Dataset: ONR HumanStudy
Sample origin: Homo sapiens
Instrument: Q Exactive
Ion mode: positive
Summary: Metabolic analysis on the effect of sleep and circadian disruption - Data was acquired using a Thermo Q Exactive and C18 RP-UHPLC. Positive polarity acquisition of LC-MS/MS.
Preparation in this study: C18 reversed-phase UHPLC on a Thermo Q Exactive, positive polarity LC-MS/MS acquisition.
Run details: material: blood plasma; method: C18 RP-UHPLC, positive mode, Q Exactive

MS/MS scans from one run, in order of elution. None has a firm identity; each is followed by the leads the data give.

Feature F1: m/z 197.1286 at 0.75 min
70.0653 23 = C4H8N+ | 74.0966 26 = C4H12N+ | 82.0652 15 = C5H8N+ | 84.0807 27 = C5H10N+ | 116.0706 14 = C5H10NO2+ (loss of C5H7N) | 121.0283 13 | 125.0025 16 | 134.0964 100 = C9H12N+ (loss of CH5NO2) | 174.9850 82 | 197.1313 27
Assignment: Likely formula C10H16N2O2 ([M+H]+, ion C10H17N2O2+). Class: Carboxylic acids and derivatives. This scan alone may not settle the call. Confidence 0.91.

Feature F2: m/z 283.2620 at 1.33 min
57.0707 37 = C4H9+ | 69.0705 16 = C5H9+ | 71.0862 26 = C5H11+ | 81.0705 14 = C6H9+ | 83.0862 31 = C6H11+ | 85.1020 13 = C6H13+ | 93.0704 14 = C7H9+ | 95.0862 11 = C7H11+ | 97.1021 32 = C7H13+ | 148.0757 100
Assignment: The ion is C18H35O2+. Confidence 0.99.

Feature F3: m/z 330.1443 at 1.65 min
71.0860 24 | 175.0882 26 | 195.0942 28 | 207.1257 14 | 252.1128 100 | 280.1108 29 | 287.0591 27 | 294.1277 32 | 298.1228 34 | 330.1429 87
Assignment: Best ion formula, uncertain: C17H20N3O4+.

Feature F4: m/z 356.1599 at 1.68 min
66.0963 4 | 94.0660 7 = C6H8N+ | 119.0613 8 = C7H7N2+ | 195.0931 8 | 212.1185 44 = C13H14N3+ | 213.1235 6 | 314.8831 12 | 356.1600 100 = precursor
Assignment: Best ion formula, uncertain: C19H22N3O4+. Confidence 0.61.
Ranked candidates for C19H23N3O5 [M+H-H2O]+: OCC1OC(N2CC3CC(C2)c2cc4nccnc4cc23)C(O)C(O)C1O: 0.16; something else: 0.84

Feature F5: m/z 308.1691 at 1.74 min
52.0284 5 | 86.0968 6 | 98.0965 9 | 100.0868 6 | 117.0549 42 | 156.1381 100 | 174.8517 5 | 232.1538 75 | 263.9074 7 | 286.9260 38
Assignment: Small ions: 117.0549 C5H9O3+, 98.0965 C6H12N+, 86.0968 C5H12N+. Ranked ion formulas (unconfirmed): C13H26NO7+ 0.25.

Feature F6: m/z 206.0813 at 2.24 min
84.9596 94 | 102.9700 22 | 118.0650 93 = C8H8N+ (piece *c1c[nH]c2ccccc12) | 130.0652 67 = C9H8N+ indolylmethyl (quinolinium) | 143.9968 43 | 146.0600 71 = C9H8NO+ (loss of C2H4O2) | 160.0755 99 = C10H10NO+ (loss of CH2O2) | 170.0598 37 = C11H8NO+ (loss of 2 H2O) | 188.0705 100 = C11H10NO2+ (loss of H2O) | 206.0811 58 = precursor
Assignment: Likely Indolelactic acid, O=C(O)C(O)Cc1c[nH]c2ccccc12 (C11H11NO3, [M+H]+). Class: Indoles and derivatives. Confidence 0.88.
Ranked candidates for C11H11NO3 [M+H]+: Indolelactic acid, O=C(O)C(O)Cc1c[nH]c2ccccc12: 0.88; something else: 0.12

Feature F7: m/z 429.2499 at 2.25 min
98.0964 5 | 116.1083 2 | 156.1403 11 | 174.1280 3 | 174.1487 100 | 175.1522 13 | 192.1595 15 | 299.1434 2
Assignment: Small ions: 98.0964 C6H12N+. Ranked ion formulas (unconfirmed): C23H33N4O4+ 0.08.

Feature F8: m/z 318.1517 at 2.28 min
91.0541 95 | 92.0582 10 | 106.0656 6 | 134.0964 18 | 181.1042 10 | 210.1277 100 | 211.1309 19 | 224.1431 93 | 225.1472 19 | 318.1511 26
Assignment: Small ions: 134.0964 C9H12N+, 106.0656 C7H8N+, 91.0541 C7H7+. Ranked ion formulas (unconfirmed): C18H24NO2S+ 0.47; C18H21FNO3+ 0.12.

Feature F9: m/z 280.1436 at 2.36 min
58.0655 31 = C3H8N+ | 81.0704 3 = C6H9+ | 123.1180 3 | 124.0884 7 | 149.0248 6 | 195.0917 20 = C13H11N2+ (loss of C4H7NO) | 204.0464 7 | 234.9567 3 | 262.1371 2 | 280.1434 100 = precursor
Assignment: Likely formula C17H17N3O ([M+H]+, ion C17H18N3O+). Confidence 0.79.
Ranked candidates for C17H17N3O [M+H]+: CN1CCN2c3ncccc3Cc3ccccc3C2C1=O: 0.40; something else: 0.60

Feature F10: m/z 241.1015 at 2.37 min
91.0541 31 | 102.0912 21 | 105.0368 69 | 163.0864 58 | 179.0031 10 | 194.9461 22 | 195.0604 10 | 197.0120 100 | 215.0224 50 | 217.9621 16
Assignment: Losses from the precursor: C2H6O to 195.0604. Small ions: 91.0541 C7H7+.

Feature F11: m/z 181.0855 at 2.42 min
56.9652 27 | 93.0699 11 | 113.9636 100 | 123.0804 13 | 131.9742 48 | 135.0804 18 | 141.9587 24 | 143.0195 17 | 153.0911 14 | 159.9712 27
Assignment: Best ion formula, uncertain: C10H13O3+. Much of the strong signal is not assigned to this ion.

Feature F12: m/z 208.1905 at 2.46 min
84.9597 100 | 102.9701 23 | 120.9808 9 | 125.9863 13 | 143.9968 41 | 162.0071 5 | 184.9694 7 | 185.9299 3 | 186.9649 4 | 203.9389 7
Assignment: Best ion formula, uncertain: C10H26NO3+. The call may need more than this one scan. Much of the strong signal is not assigned to this ion.

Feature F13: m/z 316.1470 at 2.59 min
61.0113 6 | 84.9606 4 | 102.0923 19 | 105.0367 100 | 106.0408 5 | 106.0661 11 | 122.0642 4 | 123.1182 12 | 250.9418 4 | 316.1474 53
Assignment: Ranked ion formulas (unconfirmed): C17H22N3OS+ 0.60. The first would be C17H21N3OS as [M+H]+. If C17H22N3OS+: fragments: 106.0661 C7H8N+, 105.0367 C4H9OS+, 102.0923 C5H12NO+, 61.0113 C2H5S+.

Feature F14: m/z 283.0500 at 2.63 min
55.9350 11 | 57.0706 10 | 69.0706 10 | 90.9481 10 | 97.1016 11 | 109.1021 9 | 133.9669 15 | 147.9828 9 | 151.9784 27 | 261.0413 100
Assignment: Small ions: 97.1016 C7H13+, 69.0706 C5H9+, 57.0706 C4H9+.

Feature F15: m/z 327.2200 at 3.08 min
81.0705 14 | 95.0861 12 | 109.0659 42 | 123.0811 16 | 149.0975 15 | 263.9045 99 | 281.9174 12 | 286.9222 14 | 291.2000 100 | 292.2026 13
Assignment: Losses from the precursor: 2 H2O to 291.2000. Small ions: 123.0811 C8H11O+, 95.0861 C7H11+, 81.0705 C6H9+.

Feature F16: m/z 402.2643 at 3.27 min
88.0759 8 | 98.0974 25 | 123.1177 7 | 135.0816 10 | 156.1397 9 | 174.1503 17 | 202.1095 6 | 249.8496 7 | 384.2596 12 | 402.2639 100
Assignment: Small ions: 123.1177 C9H15+, 98.0974 C6H12N+, 88.0759 C4H10NO+.

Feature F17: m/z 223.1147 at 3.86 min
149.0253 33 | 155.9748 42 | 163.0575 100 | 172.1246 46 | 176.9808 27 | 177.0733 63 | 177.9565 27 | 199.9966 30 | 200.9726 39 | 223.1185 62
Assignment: Losses from the precursor: C2H6O to 177.0733. Ranked ion formulas (unconfirmed): C13H19OS+ 0.21.

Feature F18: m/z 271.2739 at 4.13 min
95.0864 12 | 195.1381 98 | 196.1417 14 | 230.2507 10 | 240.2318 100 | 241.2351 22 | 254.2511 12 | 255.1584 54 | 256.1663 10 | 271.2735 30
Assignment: Likely formula C16H34N2O ([M+H]+, ion C16H35N2O+). Much of the strong signal is not assigned to this ion.

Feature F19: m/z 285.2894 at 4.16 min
57.0706 8 = C4H9+ | 81.0705 6 = C6H9+ | 113.0610 7 | 175.0155 15 | 220.9082 5 | 240.2088 5 | 240.2318 100 = C15H30NO+ (loss of C2H7N) | 241.2354 17 | 267.1762 5 | 285.2888 60 = precursor
Assignment: Likely formula C17H36N2O ([M+H]+, ion C17H37N2O+). Confidence 0.89.
Ranked candidates for C17H36N2O [M+H]+: N-[2-(dimethylamino)ethyl]tridecanamide, CCCCCCCCCCCCC(=O)NCCN(C)C: 0.15; N-[3-(Dimethylamino)propyl]dodecanamide, CCCCCCCCCCCC(=O)NCCCN(C)C: 0.14; something else: 0.71

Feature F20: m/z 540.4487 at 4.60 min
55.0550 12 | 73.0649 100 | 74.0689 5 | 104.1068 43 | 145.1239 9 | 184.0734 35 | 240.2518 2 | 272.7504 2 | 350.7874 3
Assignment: Small ions: 104.1068 C5H14NO+, 55.0550 C4H7+.

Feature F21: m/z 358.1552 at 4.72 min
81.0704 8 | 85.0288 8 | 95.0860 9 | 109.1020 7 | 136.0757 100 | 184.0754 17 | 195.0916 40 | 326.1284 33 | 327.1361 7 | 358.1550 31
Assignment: Losses from the precursor: CH4O to 326.1284. Small ions: 109.1020 C8H13+, 95.0860 C7H11+, 85.0288 C4H5O2+, 81.0704 C6H9+.

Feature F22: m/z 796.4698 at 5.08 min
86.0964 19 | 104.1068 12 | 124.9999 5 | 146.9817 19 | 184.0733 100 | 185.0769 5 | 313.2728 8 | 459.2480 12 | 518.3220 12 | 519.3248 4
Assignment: Small ions: 104.1068 C5H14NO+, 86.0964 C5H12N+.

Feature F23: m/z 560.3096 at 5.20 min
86.0964 22 = C5H12N+ | 89.0600 2 | 95.0859 2 | 104.1069 100 = C5H14NO+ | 105.1111 6 | 184.0731 15 | 501.2487 12 | 502.2479 5
Assignment: Probably LPC 18:1, C26H52NO7P, as [M+K]+. Confidence 0.84.

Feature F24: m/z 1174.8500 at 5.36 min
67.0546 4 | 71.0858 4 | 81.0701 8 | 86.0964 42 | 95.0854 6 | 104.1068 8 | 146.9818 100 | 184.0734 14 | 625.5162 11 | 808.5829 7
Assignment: Small ions: 104.1068 C5H14NO+, 95.0854 C7H11+, 86.0964 C5H12N+, 81.0701 C6H9+.

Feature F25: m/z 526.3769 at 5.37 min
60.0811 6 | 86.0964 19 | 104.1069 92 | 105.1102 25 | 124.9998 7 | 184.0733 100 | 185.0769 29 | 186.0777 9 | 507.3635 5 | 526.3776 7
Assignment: Best ion formula, uncertain: C26H55NO7P+. What was isolated is the M+2 isotope of that ion. Confidence 0.84.

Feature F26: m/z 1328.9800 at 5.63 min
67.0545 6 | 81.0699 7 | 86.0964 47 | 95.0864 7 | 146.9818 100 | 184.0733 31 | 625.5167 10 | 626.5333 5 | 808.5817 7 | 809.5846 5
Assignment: Small ions: 95.0864 C7H11+, 86.0964 C5H12N+, 81.0699 C6H9+, 67.0545 C5H7+.

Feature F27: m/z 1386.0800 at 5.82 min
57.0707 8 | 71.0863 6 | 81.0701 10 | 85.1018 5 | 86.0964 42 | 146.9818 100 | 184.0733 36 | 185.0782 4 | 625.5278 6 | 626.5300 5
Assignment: Small ions: 86.0964 C5H12N+, 85.1018 C6H13+, 81.0701 C6H9+, 71.0863 C5H11+, 57.0707 C4H9+.

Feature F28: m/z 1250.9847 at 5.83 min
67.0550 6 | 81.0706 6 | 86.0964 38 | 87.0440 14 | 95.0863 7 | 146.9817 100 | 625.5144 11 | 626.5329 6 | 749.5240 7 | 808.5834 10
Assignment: Small ions: 95.0863 C7H11+, 87.0440 C4H7O2+, 86.0964 C5H12N+, 81.0706 C6H9+, 67.0550 C5H7+.

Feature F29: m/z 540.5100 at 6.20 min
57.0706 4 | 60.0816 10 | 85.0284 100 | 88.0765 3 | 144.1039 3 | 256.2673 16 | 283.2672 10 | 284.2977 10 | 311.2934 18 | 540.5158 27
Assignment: Small ions: 85.0284 C4H5O2+, 60.0816 C3H10N+. Ranked ion formulas (unconfirmed): C32H66N3O3+ 0.11.

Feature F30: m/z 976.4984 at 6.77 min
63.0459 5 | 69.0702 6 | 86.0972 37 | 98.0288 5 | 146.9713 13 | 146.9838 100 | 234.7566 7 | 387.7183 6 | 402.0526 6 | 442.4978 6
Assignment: Small ions: 86.0972 C5H12N+, 69.0702 C5H9+.
